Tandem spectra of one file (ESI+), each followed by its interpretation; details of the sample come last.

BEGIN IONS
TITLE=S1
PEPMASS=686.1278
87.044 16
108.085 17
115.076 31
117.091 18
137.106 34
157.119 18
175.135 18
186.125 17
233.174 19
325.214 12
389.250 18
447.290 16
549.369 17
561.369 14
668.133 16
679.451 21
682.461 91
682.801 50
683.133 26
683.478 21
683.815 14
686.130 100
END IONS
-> Low-mass fragments fit 117.091 C6H13O2+, 87.044 C4H7O2+. It comes off at 9.7 min.

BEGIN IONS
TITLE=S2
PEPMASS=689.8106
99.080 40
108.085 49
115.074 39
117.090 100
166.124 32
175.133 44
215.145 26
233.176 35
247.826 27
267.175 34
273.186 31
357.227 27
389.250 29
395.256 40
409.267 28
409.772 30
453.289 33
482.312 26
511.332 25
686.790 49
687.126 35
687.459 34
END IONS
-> Low-mass fragments fit 117.090 C6H13O2+, 99.080 C6H11O+. It comes off at 9.4 min.

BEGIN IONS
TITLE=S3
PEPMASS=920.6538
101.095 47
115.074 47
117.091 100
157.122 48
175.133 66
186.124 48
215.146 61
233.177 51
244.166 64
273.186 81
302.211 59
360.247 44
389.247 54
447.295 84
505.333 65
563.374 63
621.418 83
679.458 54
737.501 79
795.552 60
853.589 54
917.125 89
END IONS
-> Low-mass fragments fit 157.122 C9H17O2+, 117.091 C6H13O2+. It comes off at 9.2 min.

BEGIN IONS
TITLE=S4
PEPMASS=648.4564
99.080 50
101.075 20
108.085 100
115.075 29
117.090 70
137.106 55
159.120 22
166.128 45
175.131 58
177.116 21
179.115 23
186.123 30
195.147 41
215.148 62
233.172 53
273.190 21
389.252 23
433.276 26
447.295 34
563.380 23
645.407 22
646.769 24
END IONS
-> Low-mass fragments fit 137.106 C8H13N2+, 99.080 C6H11O+. It comes off at 9.3 min.

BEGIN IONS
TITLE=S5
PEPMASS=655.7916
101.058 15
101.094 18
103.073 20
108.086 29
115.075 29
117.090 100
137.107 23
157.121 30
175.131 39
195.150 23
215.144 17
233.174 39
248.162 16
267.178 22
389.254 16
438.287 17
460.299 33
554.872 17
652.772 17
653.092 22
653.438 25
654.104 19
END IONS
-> Low-mass fragments fit 137.107 C8H13N2+, 115.075 C6H11O2+. It comes off at 9.2 min.

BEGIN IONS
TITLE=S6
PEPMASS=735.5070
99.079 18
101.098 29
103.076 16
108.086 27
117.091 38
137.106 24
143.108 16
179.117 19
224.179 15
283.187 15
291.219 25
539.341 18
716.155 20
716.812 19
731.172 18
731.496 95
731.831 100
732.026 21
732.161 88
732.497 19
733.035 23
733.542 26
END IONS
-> Best ion formula, uncertain: C42H71O10+. A better scan would help confirm this. It comes off at 9.7 min.

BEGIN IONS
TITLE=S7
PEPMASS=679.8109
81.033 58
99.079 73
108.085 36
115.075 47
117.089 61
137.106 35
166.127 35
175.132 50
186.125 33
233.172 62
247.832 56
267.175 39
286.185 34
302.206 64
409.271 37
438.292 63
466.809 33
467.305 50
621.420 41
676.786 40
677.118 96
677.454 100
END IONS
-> Low-mass fragments fit 137.106 C8H13N2+, 115.075 C6H11O2+. It comes off at 9.7 min.

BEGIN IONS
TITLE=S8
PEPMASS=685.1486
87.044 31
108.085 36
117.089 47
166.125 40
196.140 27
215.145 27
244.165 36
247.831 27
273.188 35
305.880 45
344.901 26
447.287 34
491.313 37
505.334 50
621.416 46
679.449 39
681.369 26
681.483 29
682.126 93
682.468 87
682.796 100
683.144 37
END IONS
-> Low-mass fragments fit 87.044 C4H7O2+. It comes off at 9.7 min.

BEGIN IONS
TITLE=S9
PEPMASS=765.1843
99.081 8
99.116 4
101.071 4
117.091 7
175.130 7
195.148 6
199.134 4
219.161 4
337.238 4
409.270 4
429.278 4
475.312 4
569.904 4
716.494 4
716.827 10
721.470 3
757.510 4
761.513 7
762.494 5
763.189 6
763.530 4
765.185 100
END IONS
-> Best ion formula, uncertain: C32H38NaO20+. A better scan would help confirm this. It comes off at 9.6 min.

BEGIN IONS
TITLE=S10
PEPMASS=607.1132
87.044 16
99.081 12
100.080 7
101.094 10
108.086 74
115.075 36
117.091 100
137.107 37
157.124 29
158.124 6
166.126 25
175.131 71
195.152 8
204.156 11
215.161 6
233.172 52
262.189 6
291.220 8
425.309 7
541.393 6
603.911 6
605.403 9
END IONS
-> Low-mass fragments fit 137.107 C8H13N2+, 117.091 C6H13O2+, 115.075 C6H11O2+, 99.081 C6H11O+, 87.044 C4H7O2+. It comes off at 9.2 min.

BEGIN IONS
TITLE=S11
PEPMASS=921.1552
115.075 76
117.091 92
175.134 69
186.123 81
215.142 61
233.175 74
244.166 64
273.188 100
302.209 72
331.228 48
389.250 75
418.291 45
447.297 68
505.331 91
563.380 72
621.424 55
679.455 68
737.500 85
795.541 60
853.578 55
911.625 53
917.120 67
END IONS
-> Low-mass fragments fit 117.091 C6H13O2+, 115.075 C6H11O2+. It comes off at 9.2 min.

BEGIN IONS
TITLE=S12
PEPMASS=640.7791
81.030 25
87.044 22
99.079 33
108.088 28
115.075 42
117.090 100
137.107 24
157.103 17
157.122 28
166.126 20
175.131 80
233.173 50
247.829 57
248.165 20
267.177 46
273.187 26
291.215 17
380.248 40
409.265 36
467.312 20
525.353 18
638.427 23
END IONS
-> Low-mass fragments fit 157.122 C9H17O2+, 137.107 C8H13N2+, 115.075 C6H11O2+, 87.044 C4H7O2+. It comes off at 9.3 min.

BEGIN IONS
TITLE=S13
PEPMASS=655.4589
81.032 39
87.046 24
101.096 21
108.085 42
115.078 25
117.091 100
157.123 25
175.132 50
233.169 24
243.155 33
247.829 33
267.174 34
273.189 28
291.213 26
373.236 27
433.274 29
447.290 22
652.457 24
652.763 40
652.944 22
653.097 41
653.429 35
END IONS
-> Low-mass fragments fit 117.091 C6H13O2+, 101.096 C6H13O+. It comes off at 9.2 min.

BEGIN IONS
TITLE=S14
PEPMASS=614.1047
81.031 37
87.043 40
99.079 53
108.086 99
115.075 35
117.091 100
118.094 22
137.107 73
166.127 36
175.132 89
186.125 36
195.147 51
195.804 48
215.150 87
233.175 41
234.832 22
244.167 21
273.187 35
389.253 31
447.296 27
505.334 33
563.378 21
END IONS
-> Low-mass fragments fit 137.107 C8H13N2+, 117.091 C6H13O2+, 115.075 C6H11O2+, 87.043 C4H7O2+. It comes off at 9.2 min.

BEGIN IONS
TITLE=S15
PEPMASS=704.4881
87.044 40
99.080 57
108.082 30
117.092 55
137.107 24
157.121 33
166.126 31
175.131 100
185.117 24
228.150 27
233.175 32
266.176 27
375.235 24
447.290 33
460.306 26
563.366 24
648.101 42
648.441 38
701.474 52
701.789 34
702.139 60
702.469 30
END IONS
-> Low-mass fragments fit 137.107 C8H13N2+, 99.080 C6H11O+, 87.044 C4H7O2+. It comes off at 9.3 min.

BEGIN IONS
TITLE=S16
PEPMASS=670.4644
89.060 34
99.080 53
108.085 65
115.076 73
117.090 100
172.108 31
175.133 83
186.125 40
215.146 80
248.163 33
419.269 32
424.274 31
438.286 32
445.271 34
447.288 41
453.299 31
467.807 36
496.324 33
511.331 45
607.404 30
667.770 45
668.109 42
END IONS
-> Low-mass fragments fit 172.108 C7H14N3O2+, 117.090 C6H13O2+, 99.080 C6H11O+, 89.060 C4H9O2+. Often a marker: 89.060 (polyethylene glycol unit); isomers are possible. It comes off at 9.2 min.

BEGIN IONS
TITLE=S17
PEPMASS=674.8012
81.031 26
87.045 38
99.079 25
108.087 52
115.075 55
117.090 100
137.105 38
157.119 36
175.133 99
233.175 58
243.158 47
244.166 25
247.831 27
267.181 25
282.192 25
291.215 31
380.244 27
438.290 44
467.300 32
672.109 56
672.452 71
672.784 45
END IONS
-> Low-mass fragments fit 117.090 C6H13O2+, 115.075 C6H11O2+. It comes off at 9.4 min.

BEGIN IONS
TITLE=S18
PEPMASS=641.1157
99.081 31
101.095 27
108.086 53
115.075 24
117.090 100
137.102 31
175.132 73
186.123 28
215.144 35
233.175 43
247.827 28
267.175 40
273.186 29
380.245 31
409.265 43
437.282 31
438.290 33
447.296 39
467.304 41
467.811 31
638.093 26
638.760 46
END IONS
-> Low-mass fragments fit 115.075 C6H11O2+, 99.081 C6H11O+. It comes off at 9.3 min.

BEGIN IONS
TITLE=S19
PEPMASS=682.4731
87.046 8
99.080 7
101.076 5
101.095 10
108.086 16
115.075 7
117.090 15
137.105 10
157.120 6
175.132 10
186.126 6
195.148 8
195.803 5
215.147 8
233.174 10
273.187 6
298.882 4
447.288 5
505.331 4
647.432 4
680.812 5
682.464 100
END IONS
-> Low-mass fragments fit 115.075 C6H11O2+. It comes off at 9.4 min.

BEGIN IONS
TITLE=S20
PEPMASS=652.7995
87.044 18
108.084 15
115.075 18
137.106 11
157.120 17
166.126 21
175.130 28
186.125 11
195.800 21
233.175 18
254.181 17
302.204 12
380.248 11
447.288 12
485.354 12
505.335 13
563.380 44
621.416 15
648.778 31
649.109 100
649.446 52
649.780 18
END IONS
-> Low-mass fragments fit 115.075 C6H11O2+, 87.044 C4H7O2+. It comes off at 9.5 min.

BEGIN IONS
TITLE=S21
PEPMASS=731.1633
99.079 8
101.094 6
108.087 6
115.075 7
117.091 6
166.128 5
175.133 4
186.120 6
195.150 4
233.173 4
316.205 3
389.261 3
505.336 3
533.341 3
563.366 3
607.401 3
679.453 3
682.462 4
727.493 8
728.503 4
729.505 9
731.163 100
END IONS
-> Low-mass fragments fit 117.091 C6H13O2+, 115.075 C6H11O2+. It comes off at 9.5 min.

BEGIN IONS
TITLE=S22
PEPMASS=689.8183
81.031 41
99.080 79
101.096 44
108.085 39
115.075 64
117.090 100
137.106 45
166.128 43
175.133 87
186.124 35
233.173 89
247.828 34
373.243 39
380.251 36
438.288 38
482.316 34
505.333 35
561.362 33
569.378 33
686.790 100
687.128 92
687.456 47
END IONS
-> Low-mass fragments fit 137.106 C8H13N2+, 115.075 C6H11O2+, 101.096 C6H13O+, 99.080 C6H11O+. It comes off at 9.4 min.
